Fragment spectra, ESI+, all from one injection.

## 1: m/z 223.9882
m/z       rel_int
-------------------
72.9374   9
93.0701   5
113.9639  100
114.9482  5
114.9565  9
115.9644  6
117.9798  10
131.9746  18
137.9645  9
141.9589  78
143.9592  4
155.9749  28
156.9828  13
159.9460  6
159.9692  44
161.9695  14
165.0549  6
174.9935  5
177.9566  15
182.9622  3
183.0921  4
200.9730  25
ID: Reads as inorganic or metal-containing ion. (p = 0.80). tR 5.6 min.

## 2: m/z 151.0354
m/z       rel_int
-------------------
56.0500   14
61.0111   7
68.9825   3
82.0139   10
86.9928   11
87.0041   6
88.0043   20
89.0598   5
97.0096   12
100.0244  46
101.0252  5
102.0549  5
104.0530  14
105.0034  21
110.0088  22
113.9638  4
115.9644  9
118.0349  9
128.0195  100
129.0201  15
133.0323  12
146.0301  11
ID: Likely magnesium adduct ion: MgC5H7N2O2+. (p = 0.79). tR 5.7 min.

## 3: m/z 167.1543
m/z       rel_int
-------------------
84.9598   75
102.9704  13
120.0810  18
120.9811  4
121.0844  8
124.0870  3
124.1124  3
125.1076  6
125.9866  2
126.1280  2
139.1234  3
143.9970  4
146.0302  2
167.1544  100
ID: Tentative composition C10H19N2+. Possibly formed in the source. Much of the strong signal is not assigned to this ion. tR 5.7 min.

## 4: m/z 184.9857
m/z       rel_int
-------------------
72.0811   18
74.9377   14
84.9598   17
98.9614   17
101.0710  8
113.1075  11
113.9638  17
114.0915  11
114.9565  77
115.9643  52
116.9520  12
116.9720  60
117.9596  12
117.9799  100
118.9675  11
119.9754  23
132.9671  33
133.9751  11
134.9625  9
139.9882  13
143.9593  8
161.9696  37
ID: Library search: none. No formula scored well. tR 5.7 min.

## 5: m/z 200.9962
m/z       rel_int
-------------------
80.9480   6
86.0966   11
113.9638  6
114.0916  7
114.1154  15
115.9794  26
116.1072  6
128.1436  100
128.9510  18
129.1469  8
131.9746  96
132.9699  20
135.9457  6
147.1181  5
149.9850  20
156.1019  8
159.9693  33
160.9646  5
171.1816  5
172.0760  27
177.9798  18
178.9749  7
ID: Reads as inorganic or metal-containing ion. (p = 0.80). tR 5.7 min.

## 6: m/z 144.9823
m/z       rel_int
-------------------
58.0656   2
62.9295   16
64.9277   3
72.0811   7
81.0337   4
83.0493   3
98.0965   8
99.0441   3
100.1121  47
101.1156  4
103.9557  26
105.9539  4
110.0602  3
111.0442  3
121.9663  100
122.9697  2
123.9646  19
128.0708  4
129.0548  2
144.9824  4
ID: Reads as inorganic or metal-containing ion. This scan alone may not settle the call. (p = 0.78). tR 5.7 min.

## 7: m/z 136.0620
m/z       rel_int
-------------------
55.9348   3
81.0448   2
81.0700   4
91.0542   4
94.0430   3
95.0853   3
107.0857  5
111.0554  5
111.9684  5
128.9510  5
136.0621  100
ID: Tentative composition C5H6N5+. This scan alone may not settle the call. tR 5.7 min.

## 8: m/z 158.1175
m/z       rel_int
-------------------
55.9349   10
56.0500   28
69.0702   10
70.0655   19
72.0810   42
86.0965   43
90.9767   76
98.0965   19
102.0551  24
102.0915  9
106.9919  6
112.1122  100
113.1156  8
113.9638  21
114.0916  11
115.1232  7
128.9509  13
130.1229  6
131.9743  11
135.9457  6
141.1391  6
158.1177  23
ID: C8H16NO2+; most likely C8H15NO2 as [M+H]+. No structure assigned. (p = 0.81). tR 5.7 min.
Peaks: 158.1177 precursor; 130.1229 C7H16NO+ (loss of CO); 114.0916 C6H12NO+ (loss of C2H4O); 112.1122 C7H14N+ (loss of CH2O2); 102.0915 C5H12NO+ (loss of C3H4O); 102.0551 C4H8NO2+ (loss of C4H8); 98.0965 C6H12N+ (loss of C2H4O2); 86.0965 C5H12N+ (loss of C3H4O2); 72.0810 C4H10N+ (loss of C4H6O2); 70.0655 C4H8N+ (loss of C4H8O2); 69.0702 C5H9+ (loss of C3H7NO2); 56.0500 C3H6N+

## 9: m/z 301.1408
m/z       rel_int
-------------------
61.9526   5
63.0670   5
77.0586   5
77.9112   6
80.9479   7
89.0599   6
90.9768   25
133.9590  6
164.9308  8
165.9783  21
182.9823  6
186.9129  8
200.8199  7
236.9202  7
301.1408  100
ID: Composition C16H22NaO4+; not identified further. Another ion of the same compound would help confirm this. tR 5.8 min.

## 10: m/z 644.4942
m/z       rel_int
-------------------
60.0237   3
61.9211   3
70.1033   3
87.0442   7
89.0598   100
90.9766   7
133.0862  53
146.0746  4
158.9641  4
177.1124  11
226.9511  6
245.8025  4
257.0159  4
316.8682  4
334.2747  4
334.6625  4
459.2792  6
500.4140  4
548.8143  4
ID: C32H70NO11+; most likely C32H66O11 as [M+NH4]+. No structure assigned. (p = 0.86). tR 5.8 min.
Peaks: 459.2792 C20H43O11+; 177.1124 C8H17O4+; 133.0862 C6H13O3+; 89.0598 C4H9O2+; 87.0442 C4H7O2+
Chance of each structure for C32H66O11 [M+NH4]+: CCCCCCCCCCCCOCCOCCOCCOCCOCCOCCOCCOCCOCCOCCO: 37%; CC(C)CC(C)CC(CC(C)C)OCCOCCOCCOCCOCCOCCOCCOCCOCCOCCO: 6%; CCCCCCCCCCC(C)OCCOCCOCCOCCOCCOCCOCCOCCOCCOCCO (in silico): 4%; something else: 53%

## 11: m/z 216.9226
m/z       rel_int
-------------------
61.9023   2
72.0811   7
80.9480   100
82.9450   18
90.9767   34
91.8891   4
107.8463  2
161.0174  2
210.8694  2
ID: Likely salt cluster ion: C2O2ClF3Na3+. (p = 0.97). tR 5.9 min.

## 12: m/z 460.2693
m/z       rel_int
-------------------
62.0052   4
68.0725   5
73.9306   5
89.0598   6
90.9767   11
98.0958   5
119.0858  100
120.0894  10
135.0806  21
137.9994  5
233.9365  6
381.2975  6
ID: Tentative composition C26H38NO6+. This scan alone may not settle the call. (p = 0.80). tR 5.9 min.
Peaks: 135.0806 C9H11O+; 119.0858 C9H11+; 98.0958 C6H12N+

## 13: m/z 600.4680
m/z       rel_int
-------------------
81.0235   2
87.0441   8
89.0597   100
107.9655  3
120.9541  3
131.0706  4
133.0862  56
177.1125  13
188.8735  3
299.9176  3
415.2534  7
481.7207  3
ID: Likely Polidocanol, CCCCCCCCCCCCOCCOCCOCCOCCOCCOCCOCCOCCOCCO or a close isomer (C30H62O10, [M+NH4]+). Likely class: Organooxygen compounds. (p = 0.85). tR 5.9 min.
Peaks: 415.2534 C18H39O10+; 177.1125 C8H17O4+; 133.0862 C6H13O3+; 89.0597 C4H9O2+; 87.0441 C4H7O2+
Chance of each structure for C30H62O10 [M+NH4]+: Polidocanol, CCCCCCCCCCCCOCCOCCOCCOCCOCCOCCOCCOCCOCCO: 85%; something else: 15%

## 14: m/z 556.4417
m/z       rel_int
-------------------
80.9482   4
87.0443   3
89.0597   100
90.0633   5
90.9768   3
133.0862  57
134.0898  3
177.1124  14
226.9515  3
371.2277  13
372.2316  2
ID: Likely Octaethylene glycol monododecyl ether, CCCCCCCCCCCCOCCOCCOCCOCCOCCOCCOCCOCCO or a close isomer (C28H58O9, [M+NH4]+). Likely class: Organooxygen compounds. (p = 0.73). tR 5.9 min.
Peaks: 371.2277 C16H35O9+; 177.1124 C8H17O4+; 133.0862 C6H13O3+; 89.0597 C4H9O2+
Chance of each structure for C28H58O9 [M+NH4]+: Octaethylene glycol monododecyl ether, CCCCCCCCCCCCOCCOCCOCCOCCOCCOCCOCCOCCO: 73%; something else: 27%

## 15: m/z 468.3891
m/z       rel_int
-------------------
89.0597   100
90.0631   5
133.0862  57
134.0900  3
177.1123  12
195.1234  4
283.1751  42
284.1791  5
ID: C24H54NO7+; most likely C24H50O7 as [M+NH4]+. No structure assigned. Likely class: Organooxygen compounds. (p = 0.84). tR 5.9 min.
Peaks: 283.1751 C12H27O7+
Chance of each structure for C24H50O7 [M+NH4]+: Hexaethylene glycol monododecyl ether, CCCCCCCCCCCCOCCOCCOCCOCCOCCOCCO: 38%; CCCCCCCCCCC(C)OCCOCCOCCOCCOCCOCCO (in silico): 5%; something else: 57%

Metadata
Species: Parabacteroides goldsteinii
MS platform: Q Exactive
Preparation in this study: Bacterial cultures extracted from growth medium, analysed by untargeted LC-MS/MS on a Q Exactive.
Sample: time: 72 h; material: bacterial culture; strain: G000969835 | Parabacteroides goldsteinii CL02T12C30; treatment: bile acids added
Dataset: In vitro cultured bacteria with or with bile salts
